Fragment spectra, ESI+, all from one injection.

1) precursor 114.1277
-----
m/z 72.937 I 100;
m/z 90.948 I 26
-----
Ion formula probably C7H16N+. Much of the strong signal is not assigned to this ion. RT = 724 s

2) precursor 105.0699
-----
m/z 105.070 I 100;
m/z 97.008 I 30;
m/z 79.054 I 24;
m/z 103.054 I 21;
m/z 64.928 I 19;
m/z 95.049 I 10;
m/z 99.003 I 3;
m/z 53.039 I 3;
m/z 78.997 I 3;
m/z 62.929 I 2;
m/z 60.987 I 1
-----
The ion is C8H9+. This scan alone may not settle the call. RT = 733 s

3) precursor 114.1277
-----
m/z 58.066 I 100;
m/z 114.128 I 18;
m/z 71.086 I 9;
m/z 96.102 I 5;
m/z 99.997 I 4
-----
C7H16N+; most likely C7H15N as [M+H]+. No structure assigned. (p = 0.88). RT = 699 s.
Peak formulas, by exact mass: 58.066 C3H8N+ loss of C4H8 | 71.086 C5H11+ loss of C2H5N | 114.128 C7H16N+ precursor

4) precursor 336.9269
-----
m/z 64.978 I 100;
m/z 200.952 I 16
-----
Reads as inorganic or metal-containing ion. (p = 0.65). RT = 712 s

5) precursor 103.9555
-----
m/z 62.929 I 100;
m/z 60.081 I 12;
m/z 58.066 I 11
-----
No formula scored well. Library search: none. RT = 557 s

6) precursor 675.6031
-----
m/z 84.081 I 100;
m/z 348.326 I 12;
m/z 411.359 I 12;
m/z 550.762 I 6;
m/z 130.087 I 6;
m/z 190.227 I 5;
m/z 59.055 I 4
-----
Formula candidates: C42H79N2O4+, score 0.73. The first would be C42H78N2O4 as [M+H]+. Assuming C42H79N2O4+: main product ions: 411.359 C24H47N2O3+, 348.326 C23H42NO+, 130.087 C6H12NO2+, 84.081 C5H10N+. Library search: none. RT = 631 s

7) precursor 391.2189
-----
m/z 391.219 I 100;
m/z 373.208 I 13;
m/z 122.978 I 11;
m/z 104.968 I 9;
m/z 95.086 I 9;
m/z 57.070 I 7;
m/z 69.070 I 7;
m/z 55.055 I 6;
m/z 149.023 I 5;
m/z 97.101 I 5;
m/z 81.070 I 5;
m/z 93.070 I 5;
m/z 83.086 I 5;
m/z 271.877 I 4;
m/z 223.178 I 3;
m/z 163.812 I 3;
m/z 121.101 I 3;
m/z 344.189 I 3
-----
Losses from the precursor: H2O to 373.208. By mass alone: 97.101 C7H13+, 95.086 C7H11+, 93.070 C7H9+, 83.086 C6H11+, 81.070 C6H9+, 69.070 C5H9+, 57.070 C4H9+, 55.055 C4H7+. No formula scored well. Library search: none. RT = 712 s

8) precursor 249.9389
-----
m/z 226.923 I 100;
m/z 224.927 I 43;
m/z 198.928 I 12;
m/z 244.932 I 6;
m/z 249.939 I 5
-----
Reads as inorganic or metal-containing ion. (p = 0.80). RT = 723 s

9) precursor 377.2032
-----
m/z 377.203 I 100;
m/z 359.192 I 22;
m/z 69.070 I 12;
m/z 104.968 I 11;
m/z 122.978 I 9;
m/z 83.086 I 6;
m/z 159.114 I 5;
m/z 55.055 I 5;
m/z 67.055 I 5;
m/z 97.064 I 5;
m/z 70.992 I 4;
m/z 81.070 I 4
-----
Losses from the precursor: H2O to 359.192. By mass alone: 83.086 C6H11+, 81.070 C6H9+, 69.070 C5H9+, 67.055 C5H7+, 55.055 C4H7+. No formula scored well. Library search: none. RT = 706 s

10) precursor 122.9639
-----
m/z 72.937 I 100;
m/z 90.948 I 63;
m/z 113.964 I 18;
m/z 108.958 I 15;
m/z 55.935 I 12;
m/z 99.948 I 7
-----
Reads as inorganic or metal-containing ion. (p = 0.80). RT = 720 s

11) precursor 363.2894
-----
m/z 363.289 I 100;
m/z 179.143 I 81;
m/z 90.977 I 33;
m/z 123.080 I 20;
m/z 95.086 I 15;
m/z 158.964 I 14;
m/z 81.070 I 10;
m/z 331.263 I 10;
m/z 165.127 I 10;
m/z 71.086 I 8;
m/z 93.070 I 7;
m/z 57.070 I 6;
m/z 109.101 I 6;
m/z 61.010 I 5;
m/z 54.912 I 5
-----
[M+H]+ of C23H38O3; a weak lead is methyl 11-(3,4-dimethyl-5-pentylfuran-2-yl)undec-10-enoate, CCCCCc1oc(C=CCCCCCCCCC(=O)OC)c(C)c1C or something close to it. (p = 0.50). RT = 559 s.
Possible structures for C23H38O3 [M+H]+ (probability): methyl 11-(3,4-dimethyl-5-pentylfuran-2-yl)undec-10-enoate, CCCCCc1oc(C=CCCCCCCCCC(=O)OC)c(C)c1C: 50% | other: 50%
Peak formulas, by exact mass: 57.070 C4H9+ | 71.086 C5H11+ | 81.070 C6H9+ | 93.070 C7H9+ | 95.086 C7H11+ | 109.101 C8H13+ | 123.080 C8H11O+ | 165.127 C11H17O+ | 179.143 C12H19O+ | 331.263 C22H35O2+ loss of CH4O | 363.289 C23H39O3+ precursor

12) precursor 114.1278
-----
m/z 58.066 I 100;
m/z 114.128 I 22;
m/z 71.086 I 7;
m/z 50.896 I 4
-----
C7H16N+; most likely C7H15N as [M+H]+. No structure assigned. (p = 0.84). RT = 633 s.
Possible structures (probability): mepiquat, C[N+]1(C)CCCCC1 as [M]+: 7% | 1,1,2,2-tetramethylazetidin-1-ium, CC1(C)CC[N+]1(C)C as [M]+: 6% | N,3-dimethylpent-4-en-2-amine, C=CC(C)C(C)NC as [M+H]+: 3% | other: 84%
Peak formulas, by exact mass: 58.066 C3H8N+ loss of C4H8 | 71.086 C5H11+ loss of C2H5N | 114.128 C7H16N+ precursor

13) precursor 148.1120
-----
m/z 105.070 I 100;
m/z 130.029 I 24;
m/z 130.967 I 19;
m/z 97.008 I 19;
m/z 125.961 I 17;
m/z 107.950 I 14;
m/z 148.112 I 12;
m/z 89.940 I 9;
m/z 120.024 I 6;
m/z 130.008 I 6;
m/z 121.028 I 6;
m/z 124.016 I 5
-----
Ion formula probably C10H14N+. (p = 0.67). RT = 745 s.
Peak formulas, by exact mass: 105.070 C8H9+ loss of C2H5N | 148.112 C10H14N+ precursor

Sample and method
Source given for the study: environmental samples
Instrument: Q Exactive
Method: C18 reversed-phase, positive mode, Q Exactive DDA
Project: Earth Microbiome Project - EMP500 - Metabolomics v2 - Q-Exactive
